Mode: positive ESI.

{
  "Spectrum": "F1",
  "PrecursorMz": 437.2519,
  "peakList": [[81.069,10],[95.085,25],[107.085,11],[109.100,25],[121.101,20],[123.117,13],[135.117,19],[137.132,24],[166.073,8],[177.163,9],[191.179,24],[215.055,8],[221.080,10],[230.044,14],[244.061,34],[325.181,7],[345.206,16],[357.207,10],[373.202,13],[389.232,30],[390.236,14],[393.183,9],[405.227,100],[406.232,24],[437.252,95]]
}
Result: Mass differences fit CH4O to 405.227. By mass alone: 135.117 C10H15+, 123.117 C9H15+, 121.101 C9H13+, 109.100 C8H13+, 107.085 C8H11+, 95.085 C7H11+, 81.069 C6H9+. No formula scored well. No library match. RT = 13.5 min

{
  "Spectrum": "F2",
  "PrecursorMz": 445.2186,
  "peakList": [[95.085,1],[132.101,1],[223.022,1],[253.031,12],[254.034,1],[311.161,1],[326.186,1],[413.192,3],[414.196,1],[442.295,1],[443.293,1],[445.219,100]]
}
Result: C23H34NaO7+; most likely C23H34O7 as [M+Na]+. No structure assigned. (p = 0.73). RT = 13.5 min.
Peak assignments: m/z 95.085 C7H11+ | m/z 253.031 C9H10NaO7+ | m/z 413.192 C22H30NaO6+ | m/z 445.219 C23H34NaO7+ (precursor)

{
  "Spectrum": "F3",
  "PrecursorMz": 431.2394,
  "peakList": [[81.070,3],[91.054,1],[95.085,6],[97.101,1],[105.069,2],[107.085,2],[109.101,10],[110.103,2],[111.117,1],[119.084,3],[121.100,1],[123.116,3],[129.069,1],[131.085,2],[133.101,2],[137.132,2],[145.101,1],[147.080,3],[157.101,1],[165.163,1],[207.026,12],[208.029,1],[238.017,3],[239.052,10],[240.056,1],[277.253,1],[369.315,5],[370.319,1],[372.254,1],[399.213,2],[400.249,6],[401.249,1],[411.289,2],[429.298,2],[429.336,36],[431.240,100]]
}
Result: By mass alone: 131.085 C10H11+, 123.116 C9H15+, 109.101 C8H13+, 107.085 C8H11+, 95.085 C7H11+, 81.070 C6H9+. No formula scored well. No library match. RT = 13.8 min

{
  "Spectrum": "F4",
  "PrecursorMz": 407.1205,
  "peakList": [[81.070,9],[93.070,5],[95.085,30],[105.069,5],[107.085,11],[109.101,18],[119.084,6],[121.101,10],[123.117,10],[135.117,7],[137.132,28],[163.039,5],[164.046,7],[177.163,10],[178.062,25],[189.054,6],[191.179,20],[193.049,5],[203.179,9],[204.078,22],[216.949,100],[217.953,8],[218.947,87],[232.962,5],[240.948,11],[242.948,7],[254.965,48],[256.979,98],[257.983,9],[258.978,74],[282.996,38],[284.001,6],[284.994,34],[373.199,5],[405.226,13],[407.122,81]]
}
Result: Tentative composition C21H28BrO3+. (p = 0.59). RT = 13.8 min.
Peak assignments: m/z 81.070 C6H9+ | m/z 93.070 C7H9+ | m/z 95.085 C7H11+ | m/z 105.069 C8H9+ | m/z 107.085 C8H11+ | m/z 109.101 C8H13+ | m/z 119.084 C9H11+ | m/z 121.101 C9H13+ | m/z 123.117 C9H15+ | m/z 135.117 C10H15+ | m/z 163.039 C9H7O3+ | m/z 189.054 C11H9O3+ | m/z 191.179 C14H23+ | m/z 203.179 C15H23+ | m/z 216.949 C7H6BrO3+ | m/z 240.948 C9H6BrO3+ | m/z 254.965 C10H8BrO3+ | m/z 256.979 C10H10BrO3+ | m/z 282.996 C12H12BrO3+ | m/z 407.122 C21H28BrO3+ (precursor)

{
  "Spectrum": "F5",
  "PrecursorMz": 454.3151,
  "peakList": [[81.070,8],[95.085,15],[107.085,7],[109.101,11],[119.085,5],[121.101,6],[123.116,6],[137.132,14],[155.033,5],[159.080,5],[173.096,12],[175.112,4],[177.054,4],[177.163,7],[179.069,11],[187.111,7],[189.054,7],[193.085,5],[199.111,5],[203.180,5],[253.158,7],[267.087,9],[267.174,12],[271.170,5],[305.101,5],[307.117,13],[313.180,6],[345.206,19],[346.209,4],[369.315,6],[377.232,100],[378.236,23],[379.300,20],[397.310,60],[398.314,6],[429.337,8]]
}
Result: Tentative composition C25H44NO6+. (p = 0.65). RT = 13.8 min.
Peak assignments: m/z 81.070 C6H9+ | m/z 95.085 C7H11+ | m/z 107.085 C8H11+ | m/z 109.101 C8H13+ | m/z 119.085 C9H11+ | m/z 121.101 C9H13+ | m/z 123.116 C9H15+ | m/z 155.033 C7H7O4+ | m/z 159.080 C11H11O+ | m/z 173.096 C12H13O+ | m/z 175.112 C12H15O+ | m/z 177.054 C10H9O3+ | m/z 179.069 C10H11O3+ | m/z 187.111 C13H15O+ | m/z 189.054 C11H9O3+ | m/z 193.085 C11H13O3+ | m/z 199.111 C14H15O+ | m/z 203.180 C15H23+ | m/z 377.232 C22H33O5+

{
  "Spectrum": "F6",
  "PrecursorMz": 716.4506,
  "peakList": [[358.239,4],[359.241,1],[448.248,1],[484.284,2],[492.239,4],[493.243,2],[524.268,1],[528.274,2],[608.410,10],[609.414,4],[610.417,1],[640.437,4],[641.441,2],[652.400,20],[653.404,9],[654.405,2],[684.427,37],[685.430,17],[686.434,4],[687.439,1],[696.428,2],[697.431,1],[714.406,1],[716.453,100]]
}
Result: Mass differences fit CH4O to 684.427. Ranked ion formulas (unconfirmed): C44H62NO7+, score 0.09. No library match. RT = 13.8 min

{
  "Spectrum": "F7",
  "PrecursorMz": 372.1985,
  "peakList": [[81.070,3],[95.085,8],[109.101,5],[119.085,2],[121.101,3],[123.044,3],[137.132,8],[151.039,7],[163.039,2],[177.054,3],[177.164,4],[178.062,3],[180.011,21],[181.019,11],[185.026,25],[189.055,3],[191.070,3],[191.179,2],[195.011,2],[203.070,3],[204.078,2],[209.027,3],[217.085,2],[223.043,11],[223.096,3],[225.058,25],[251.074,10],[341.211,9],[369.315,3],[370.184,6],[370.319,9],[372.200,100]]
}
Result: By mass alone: 121.101 C9H13+, 109.101 C8H13+, 95.085 C7H11+, 81.070 C6H9+. No formula scored well. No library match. RT = 13.9 min

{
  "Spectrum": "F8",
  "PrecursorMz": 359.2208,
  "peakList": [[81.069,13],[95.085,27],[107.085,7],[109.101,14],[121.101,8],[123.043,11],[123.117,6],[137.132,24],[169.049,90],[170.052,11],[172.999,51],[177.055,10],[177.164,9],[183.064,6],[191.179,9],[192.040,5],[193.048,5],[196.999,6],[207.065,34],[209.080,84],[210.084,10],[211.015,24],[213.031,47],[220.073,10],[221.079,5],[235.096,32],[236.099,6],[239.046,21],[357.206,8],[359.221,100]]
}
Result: C22H31O4+; most likely C22H30O4 as [M+H]+. No structure assigned. (p = 0.86). RT = 13.9 min.
Peak assignments: m/z 81.069 C6H9+ | m/z 95.085 C7H11+ | m/z 107.085 C8H11+ | m/z 109.101 C8H13+ | m/z 121.101 C9H13+ | m/z 123.043 C7H7O2+ | m/z 123.117 C9H15+ | m/z 169.049 C8H9O4+ | m/z 177.055 C10H9O3+ | m/z 183.064 C9H11O4+ | m/z 191.179 C14H23+ | m/z 193.048 C10H9O4+ | m/z 207.065 C11H11O4+ | m/z 209.080 C11H13O4+ | m/z 221.079 C12H13O4+ | m/z 235.096 C13H15O4+ | m/z 359.221 C22H31O4+ (precursor)

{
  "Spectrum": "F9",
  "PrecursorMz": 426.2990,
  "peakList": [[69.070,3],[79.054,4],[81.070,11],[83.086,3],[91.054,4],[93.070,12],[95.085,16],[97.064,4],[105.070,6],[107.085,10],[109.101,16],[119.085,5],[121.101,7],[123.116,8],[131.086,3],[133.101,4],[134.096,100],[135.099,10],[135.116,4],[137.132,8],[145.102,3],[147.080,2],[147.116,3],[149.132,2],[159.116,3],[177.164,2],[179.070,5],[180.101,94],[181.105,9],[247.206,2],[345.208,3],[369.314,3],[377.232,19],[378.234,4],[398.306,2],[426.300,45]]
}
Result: C27H40NO3+; most likely C27H39NO3 as [M+H]+. No structure assigned. (p = 0.88). RT = 14.0 min.
Peak assignments: m/z 79.054 C6H7+ | m/z 81.070 C6H9+ | m/z 91.054 C7H7+ | m/z 93.070 C7H9+ | m/z 95.085 C7H11+ | m/z 105.070 C8H9+ | m/z 107.085 C8H11+ | m/z 109.101 C8H13+ | m/z 119.085 C9H11+ | m/z 121.101 C9H13+ | m/z 123.116 C9H15+ | m/z 133.101 C10H13+ | m/z 134.096 C9H12N+ | m/z 135.116 C10H15+ | m/z 179.070 C10H11O3+ | m/z 180.101 C10H14NO2+ | m/z 426.300 C27H40NO3+ (precursor)
Possible structures for C27H39NO3 [M+H]+ (probability): Spongidepsin, C#CCCCC1CC(C)CCC(C)CC(C)C(=O)N(C)C(Cc2ccccc2)C(=O)O1, p=0.44 | something else, p=0.56

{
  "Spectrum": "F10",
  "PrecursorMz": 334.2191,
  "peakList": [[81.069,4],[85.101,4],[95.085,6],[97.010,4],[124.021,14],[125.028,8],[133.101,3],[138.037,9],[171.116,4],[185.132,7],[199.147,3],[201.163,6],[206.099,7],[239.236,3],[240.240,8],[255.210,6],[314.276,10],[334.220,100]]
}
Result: By mass alone: 171.116 C13H15+, 133.101 C10H13+, 95.085 C7H11+, 85.101 C6H13+, 81.069 C6H9+. No formula scored well. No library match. RT = 14.0 min

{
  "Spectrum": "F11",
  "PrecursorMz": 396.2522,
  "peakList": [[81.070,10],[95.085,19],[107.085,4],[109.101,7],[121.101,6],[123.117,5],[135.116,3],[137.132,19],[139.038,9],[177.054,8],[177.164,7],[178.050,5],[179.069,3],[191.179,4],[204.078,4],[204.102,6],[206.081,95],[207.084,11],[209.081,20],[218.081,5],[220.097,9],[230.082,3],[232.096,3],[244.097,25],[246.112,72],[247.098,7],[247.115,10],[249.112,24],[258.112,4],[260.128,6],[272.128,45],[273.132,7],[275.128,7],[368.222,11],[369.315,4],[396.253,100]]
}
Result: C25H34NO3+; most likely C25H33NO3 as [M+H]+. No structure assigned. (p = 0.82). RT = 14.0 min.
Peak assignments: m/z 81.070 C6H9+ | m/z 95.085 C7H11+ | m/z 107.085 C8H11+ | m/z 109.101 C8H13+ | m/z 121.101 C9H13+ | m/z 123.117 C9H15+ | m/z 139.038 C7H7O3+ | m/z 177.054 C10H9O3+ | m/z 178.050 C9H8NO3+ | m/z 191.179 C14H23+ | m/z 204.102 C12H14NO2+ | m/z 206.081 C11H12NO3+ | m/z 218.081 C12H12NO3+ | m/z 220.097 C12H14NO3+ | m/z 244.097 C14H14NO3+ | m/z 246.112 C14H16NO3+ | m/z 258.112 C15H16NO3+ | m/z 260.128 C15H18NO3+ | m/z 272.128 C16H18NO3+ | m/z 368.222 C23H30NO3+ | m/z 396.253 C25H34NO3+ (precursor)

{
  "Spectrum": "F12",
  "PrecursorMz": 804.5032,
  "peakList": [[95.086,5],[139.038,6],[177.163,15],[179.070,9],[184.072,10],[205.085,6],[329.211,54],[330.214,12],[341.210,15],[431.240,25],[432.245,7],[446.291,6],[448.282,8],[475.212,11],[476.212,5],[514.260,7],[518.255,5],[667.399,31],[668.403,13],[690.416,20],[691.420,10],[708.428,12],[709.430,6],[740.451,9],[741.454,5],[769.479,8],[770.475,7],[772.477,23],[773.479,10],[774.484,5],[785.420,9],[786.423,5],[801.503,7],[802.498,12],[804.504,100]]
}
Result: Mass differences fit CH4O to 772.477. By mass alone: 95.086 C7H11+. No formula scored well. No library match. RT = 14.0 min

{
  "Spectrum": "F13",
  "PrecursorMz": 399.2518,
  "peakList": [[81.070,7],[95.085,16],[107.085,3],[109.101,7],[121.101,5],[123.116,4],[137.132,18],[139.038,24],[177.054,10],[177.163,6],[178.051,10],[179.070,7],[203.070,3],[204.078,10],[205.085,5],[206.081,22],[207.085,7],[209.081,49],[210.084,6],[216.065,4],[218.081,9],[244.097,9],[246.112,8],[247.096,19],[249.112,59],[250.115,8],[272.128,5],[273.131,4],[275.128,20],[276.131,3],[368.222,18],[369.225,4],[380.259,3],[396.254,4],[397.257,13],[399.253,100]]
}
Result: Tentative composition C25H35O4+. (p = 0.65). RT = 14.0 min.
Peak assignments: m/z 81.070 C6H9+ | m/z 95.085 C7H11+ | m/z 107.085 C8H11+ | m/z 109.101 C8H13+ | m/z 121.101 C9H13+ | m/z 123.116 C9H15+ | m/z 139.038 C7H7O3+ | m/z 177.054 C10H9O3+ | m/z 179.070 C10H11O3+ | m/z 203.070 C12H11O3+ | m/z 205.085 C12H13O3+ | m/z 209.081 C11H13O4+ | m/z 247.096 C14H15O4+ | m/z 249.112 C14H17O4+ | m/z 275.128 C16H19O4+ | m/z 399.253 C25H35O4+ (precursor)

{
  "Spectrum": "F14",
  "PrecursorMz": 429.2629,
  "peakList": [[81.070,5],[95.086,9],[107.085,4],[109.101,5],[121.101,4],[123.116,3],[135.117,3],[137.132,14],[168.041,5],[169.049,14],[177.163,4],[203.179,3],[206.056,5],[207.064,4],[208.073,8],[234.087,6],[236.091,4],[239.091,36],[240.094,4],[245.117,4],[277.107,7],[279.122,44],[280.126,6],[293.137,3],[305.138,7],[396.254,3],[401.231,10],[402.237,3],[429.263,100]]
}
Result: Mass differences fit C2H4 to 401.231. Ranked ion formulas (unconfirmed): C26H37O5+, score 0.68. If C26H37O5+: peaks explained: 401.231 C24H33O5+, 305.138 C17H21O5+, 293.137 C16H21O5+, 279.122 C15H19O5+, 277.107 C15H17O5+, 245.117 C15H17O3+, 239.091 C12H15O5+, 207.064 C11H11O4+, 203.179 C15H23+, 169.049 C8H9O4+, 135.117 C10H15+, 123.116 C9H15+, 121.101 C9H13+, 109.101 C8H13+, 107.085 C8H11+, 95.086 C7H11+, 81.070 C6H9+. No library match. RT = 14.4 min

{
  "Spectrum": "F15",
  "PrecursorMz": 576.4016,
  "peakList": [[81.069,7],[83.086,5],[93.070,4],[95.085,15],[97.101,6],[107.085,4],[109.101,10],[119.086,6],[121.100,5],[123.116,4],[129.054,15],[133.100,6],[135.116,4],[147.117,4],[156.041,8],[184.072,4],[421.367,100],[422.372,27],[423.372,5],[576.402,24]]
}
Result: Tentative composition C30H59NO7P+. (p = 0.61). RT = 14.5 min.
Peak assignments: m/z 81.069 C6H9+ | m/z 83.086 C6H11+ | m/z 93.070 C7H9+ | m/z 95.085 C7H11+ | m/z 97.101 C7H13+ | m/z 109.101 C8H13+ | m/z 119.086 C9H11+ | m/z 121.100 C9H13+ | m/z 129.054 C6H9O3+ | m/z 133.100 C10H13+ | m/z 147.117 C11H15+ | m/z 156.041 C3H11NO4P+ | m/z 421.367 C27H49O3+ | m/z 576.402 C30H59NO7P+ (precursor)

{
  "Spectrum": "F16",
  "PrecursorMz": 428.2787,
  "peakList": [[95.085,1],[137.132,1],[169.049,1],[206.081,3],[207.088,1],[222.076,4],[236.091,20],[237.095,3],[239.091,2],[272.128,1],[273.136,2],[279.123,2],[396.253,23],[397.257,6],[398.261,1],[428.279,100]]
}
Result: Mass differences fit CH4O to 396.253. Ranked ion formulas (unconfirmed): C26H38NO4+, score 0.60. The first would be C26H37NO4 as [M+H]+. If C26H38NO4+: fragment formulas: 396.253 C25H34NO3+, 272.128 C16H18NO3+, 236.091 C12H14NO4+, 222.076 C11H12NO4+, 206.081 C11H12NO3+. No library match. RT = 14.6 min

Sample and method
Source: Ircinia (sponge)
Study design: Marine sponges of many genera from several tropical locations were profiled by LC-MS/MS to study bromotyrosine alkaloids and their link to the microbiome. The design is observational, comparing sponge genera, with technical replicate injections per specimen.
Material: frozen sponge tissue
Setting: Solomon Islands
Extract: dichloromethane-methanol (1:1)
Method: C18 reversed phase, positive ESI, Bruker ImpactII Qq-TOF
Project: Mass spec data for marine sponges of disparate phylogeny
Keywords: Marine sponge, Natural products
